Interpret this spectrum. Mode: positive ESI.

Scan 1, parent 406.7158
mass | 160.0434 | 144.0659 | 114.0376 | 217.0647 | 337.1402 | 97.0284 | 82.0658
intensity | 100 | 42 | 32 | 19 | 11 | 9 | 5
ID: Fragments with one fitting formula: 144.0659 C6H10NO3+, 82.0658 C5H8N+. No confident formula. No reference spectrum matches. Retention 3.0 min.

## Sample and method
Sample origin: Mus musculus
Acquired on: impact II
Preparation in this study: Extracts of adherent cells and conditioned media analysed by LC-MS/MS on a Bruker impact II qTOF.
Material: conditioned medium
Time: 3 h post exposure
Strain: RAW264.7
Dose: MOI 200
Treatment: exposed to B. thailandensis
Dataset: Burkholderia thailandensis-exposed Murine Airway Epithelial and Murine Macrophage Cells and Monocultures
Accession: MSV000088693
